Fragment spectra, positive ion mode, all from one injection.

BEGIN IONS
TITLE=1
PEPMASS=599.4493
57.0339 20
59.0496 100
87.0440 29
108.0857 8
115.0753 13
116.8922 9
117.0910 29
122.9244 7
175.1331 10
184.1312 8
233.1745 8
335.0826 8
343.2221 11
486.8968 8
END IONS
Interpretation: Candidate ion formulas, none certain: C34H63O8+ (score 0.12, explains 63%). Low-mass fragments fit 117.0910 C6H13O2+, 115.0753 C6H11O2+, 87.0440 C4H7O2+, 59.0496 C3H7O+, 57.0339 C3H5O+. Elutes at 609 s.

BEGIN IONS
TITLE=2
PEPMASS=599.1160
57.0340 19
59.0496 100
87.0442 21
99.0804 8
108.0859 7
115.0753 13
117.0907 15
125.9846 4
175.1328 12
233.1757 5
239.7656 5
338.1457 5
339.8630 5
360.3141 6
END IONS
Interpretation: Low-mass fragments fit 117.0907 C6H13O2+, 115.0753 C6H11O2+, 99.0804 C6H11O+, 87.0442 C4H7O2+, 59.0496 C3H7O+, 57.0340 C3H5O+. Elutes at 609 s.

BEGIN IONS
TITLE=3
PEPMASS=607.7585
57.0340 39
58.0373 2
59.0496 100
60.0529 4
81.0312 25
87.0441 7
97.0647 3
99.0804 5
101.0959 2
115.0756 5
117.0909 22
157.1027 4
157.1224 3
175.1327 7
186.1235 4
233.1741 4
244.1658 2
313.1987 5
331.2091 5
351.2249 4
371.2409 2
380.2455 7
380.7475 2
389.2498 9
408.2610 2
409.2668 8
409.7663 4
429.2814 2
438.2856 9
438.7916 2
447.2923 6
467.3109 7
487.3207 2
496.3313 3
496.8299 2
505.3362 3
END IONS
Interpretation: Low-mass fragments fit 117.0909 C6H13O2+, 99.0804 C6H11O+, 87.0441 C4H7O2+, 59.0496 C3H7O+, 57.0340 C3H5O+. Elutes at 610 s.

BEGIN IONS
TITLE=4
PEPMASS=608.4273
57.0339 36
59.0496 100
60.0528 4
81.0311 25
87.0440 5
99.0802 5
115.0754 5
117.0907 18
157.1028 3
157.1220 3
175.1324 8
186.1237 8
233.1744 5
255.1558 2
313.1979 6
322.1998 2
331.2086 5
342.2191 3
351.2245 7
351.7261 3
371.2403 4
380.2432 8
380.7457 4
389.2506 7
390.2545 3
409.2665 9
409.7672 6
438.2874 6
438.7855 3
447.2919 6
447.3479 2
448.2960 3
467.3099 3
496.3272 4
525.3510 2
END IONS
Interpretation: Low-mass fragments fit 117.0907 C6H13O2+, 115.0754 C6H11O2+, 59.0496 C3H7O+, 57.0339 C3H5O+. Elutes at 610 s.

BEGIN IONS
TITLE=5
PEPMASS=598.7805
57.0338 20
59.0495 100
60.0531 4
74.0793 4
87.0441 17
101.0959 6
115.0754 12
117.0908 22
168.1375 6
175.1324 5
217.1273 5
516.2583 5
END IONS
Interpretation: Low-mass fragments fit 117.0908 C6H13O2+, 115.0754 C6H11O2+, 101.0959 C6H13O+, 87.0441 C4H7O2+, 59.0495 C3H7O+, 57.0338 C3H5O+. Elutes at 610 s.

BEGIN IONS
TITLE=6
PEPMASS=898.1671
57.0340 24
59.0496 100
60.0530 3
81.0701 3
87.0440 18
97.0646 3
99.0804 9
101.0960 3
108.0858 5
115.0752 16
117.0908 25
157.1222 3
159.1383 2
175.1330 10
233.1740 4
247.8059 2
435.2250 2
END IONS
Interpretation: Low-mass fragments fit 117.0908 C6H13O2+, 115.0752 C6H11O2+, 99.0804 C6H11O+, 87.0440 C4H7O2+, 59.0496 C3H7O+, 57.0340 C3H5O+. Elutes at 611 s.

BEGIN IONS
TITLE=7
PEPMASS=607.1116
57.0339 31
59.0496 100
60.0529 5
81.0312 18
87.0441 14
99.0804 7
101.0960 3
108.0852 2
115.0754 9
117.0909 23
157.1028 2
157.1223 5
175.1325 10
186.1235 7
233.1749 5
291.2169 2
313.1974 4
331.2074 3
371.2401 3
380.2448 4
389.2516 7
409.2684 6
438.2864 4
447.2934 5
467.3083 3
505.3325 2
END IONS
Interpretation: Low-mass fragments fit 117.0909 C6H13O2+, 115.0754 C6H11O2+, 99.0804 C6H11O+, 87.0441 C4H7O2+, 59.0496 C3H7O+, 57.0339 C3H5O+. Elutes at 611 s.

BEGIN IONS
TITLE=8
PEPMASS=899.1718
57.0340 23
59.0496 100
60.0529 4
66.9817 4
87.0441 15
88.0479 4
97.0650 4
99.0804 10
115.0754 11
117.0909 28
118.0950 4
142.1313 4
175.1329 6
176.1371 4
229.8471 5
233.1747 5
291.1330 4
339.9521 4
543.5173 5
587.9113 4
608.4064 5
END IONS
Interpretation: Low-mass fragments fit 117.0909 C6H13O2+, 115.0754 C6H11O2+, 99.0804 C6H11O+, 87.0441 C4H7O2+, 59.0496 C3H7O+, 57.0340 C3H5O+. Elutes at 612 s.

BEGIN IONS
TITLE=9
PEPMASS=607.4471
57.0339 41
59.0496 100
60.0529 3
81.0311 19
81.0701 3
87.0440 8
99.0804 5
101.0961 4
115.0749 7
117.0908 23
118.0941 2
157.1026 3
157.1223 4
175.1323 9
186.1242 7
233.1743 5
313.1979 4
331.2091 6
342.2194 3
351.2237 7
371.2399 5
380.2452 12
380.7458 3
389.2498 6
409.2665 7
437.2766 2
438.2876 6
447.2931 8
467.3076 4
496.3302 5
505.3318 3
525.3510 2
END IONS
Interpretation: Low-mass fragments fit 117.0908 C6H13O2+, 115.0749 C6H11O2+, 87.0440 C4H7O2+, 59.0496 C3H7O+, 57.0339 C3H5O+. Elutes at 614 s.

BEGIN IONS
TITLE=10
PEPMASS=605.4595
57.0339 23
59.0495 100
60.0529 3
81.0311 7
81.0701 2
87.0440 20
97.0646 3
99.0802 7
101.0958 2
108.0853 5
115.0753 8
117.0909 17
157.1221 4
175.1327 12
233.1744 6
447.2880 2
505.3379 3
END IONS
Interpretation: Low-mass fragments fit 117.0909 C6H13O2+, 115.0753 C6H11O2+, 99.0802 C6H11O+, 87.0440 C4H7O2+, 59.0495 C3H7O+, 57.0339 C3H5O+. Elutes at 614 s.

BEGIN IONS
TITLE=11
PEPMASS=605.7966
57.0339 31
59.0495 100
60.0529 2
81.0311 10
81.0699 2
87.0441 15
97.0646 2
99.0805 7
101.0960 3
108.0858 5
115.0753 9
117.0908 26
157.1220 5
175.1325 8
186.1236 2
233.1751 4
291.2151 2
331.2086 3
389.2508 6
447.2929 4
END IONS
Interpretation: Low-mass fragments fit 117.0908 C6H13O2+, 115.0753 C6H11O2+, 99.0805 C6H11O+, 87.0441 C4H7O2+, 59.0495 C3H7O+, 57.0339 C3H5O+. Elutes at 614 s.

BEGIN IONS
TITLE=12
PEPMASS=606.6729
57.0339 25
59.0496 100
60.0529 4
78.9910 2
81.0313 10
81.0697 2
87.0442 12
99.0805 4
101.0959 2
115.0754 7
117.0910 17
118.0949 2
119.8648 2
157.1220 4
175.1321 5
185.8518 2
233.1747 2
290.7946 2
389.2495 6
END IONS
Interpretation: Low-mass fragments fit 117.0910 C6H13O2+, 115.0754 C6H11O2+, 87.0442 C4H7O2+, 59.0496 C3H7O+, 57.0339 C3H5O+. Elutes at 618 s.

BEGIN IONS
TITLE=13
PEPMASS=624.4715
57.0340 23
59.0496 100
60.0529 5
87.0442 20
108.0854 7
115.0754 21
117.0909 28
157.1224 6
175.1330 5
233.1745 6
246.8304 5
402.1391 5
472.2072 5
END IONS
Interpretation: Low-mass fragments fit 157.1224 C9H17O2+, 117.0909 C6H13O2+, 115.0754 C6H11O2+, 87.0442 C4H7O2+, 59.0496 C3H7O+, 57.0340 C3H5O+. Elutes at 622 s.

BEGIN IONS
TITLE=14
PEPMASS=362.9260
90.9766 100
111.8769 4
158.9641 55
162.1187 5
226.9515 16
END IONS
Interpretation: Reads as inorganic or metal-containing ion. Elutes at 623 s.

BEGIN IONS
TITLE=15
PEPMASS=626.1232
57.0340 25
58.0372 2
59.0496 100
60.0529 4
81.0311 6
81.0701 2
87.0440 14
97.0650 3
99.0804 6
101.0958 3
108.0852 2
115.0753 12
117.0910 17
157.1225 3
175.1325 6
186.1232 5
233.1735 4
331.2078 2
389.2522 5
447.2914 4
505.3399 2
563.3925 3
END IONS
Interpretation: Low-mass fragments fit 117.0910 C6H13O2+, 115.0753 C6H11O2+, 99.0804 C6H11O+, 87.0440 C4H7O2+, 59.0496 C3H7O+, 57.0340 C3H5O+. Elutes at 623 s.

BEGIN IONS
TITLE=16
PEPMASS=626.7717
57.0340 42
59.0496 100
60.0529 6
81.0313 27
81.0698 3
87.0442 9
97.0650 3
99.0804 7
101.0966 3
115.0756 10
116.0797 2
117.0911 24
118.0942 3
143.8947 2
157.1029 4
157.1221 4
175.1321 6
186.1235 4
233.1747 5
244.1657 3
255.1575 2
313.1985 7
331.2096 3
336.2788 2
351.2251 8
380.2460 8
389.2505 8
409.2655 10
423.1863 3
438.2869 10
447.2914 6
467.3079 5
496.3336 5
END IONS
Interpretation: Low-mass fragments fit 117.0911 C6H13O2+, 115.0756 C6H11O2+, 99.0804 C6H11O+, 87.0442 C4H7O2+, 59.0496 C3H7O+, 57.0340 C3H5O+. Elutes at 623 s.

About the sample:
Mass spectrometer: Q Exactive
Run type: blank
Method: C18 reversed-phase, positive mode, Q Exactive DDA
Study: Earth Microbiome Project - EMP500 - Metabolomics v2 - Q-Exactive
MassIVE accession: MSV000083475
